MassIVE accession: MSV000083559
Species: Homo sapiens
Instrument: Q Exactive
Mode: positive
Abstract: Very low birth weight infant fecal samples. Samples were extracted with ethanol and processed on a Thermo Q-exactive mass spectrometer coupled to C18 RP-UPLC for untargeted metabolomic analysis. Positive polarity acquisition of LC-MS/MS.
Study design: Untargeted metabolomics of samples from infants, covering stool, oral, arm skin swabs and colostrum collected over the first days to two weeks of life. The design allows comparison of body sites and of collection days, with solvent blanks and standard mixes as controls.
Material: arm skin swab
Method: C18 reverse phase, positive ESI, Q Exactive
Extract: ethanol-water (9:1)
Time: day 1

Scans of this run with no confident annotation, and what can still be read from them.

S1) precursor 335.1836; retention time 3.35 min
(71.0859,13)[C5H11+] (83.0858,20)[C6H11+] (99.0806,12)[C6H11O+] (111.0806,15)[C7H11O+] (125.0963,11)[C8H13O+]
(129.0912,25)[C7H13O2+] (173.1176,13)[C9H17O3+ (C8H11NaO2 lost)] (175.0969,19)[C8H15O4+ (C9H13NaO lost)] (301.2007,31) (335.1825,100)[precursor]
Identity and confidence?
Likely formula C17H28O5 ([M+Na]+, ion C17H28NaO5+). Estimated probability 0.81.

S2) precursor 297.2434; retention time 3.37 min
(67.0546,67)[C5H7+] (69.0703,25)[C5H9+] (81.0701,98)[C6H9+] (93.0700,29)[C7H9+] (95.0856,100)[C7H11+]
(107.0857,27)[C8H11+ (C10H22O3 lost)] (109.1013,48)[C8H13+ (C10H20O3 lost)] (121.1013,31)[C9H13+ (C9H20O3 lost)] (135.1169,26)[C10H15+ (C8H18O3 lost)] (279.2325,58)[C18H31O2+ (H2O lost)]
What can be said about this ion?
Tentatively the lipid FA 18:1;O2 (C18H34O4, [M+H-H2O]+). Estimated probability 0.54.

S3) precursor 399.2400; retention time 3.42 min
(57.0704,37)[C4H9+] (85.0650,55)[C5H9O+] (95.0856,33)[C7H11+] (109.1013,50)[C8H13+] (125.0962,35)[C8H13O+]
(137.0963,36)[C9H13O+] (189.1123,32)[C9H17O4+] (207.1383,34)[C13H19O2+ (C8H16O5 lost)] (291.1951,58)[C18H27O3+ (C3H8O4 lost)] (365.2329,100)
What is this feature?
Ion formula probably C21H35O7+. This scan alone may not settle the call. Estimated probability 0.76.
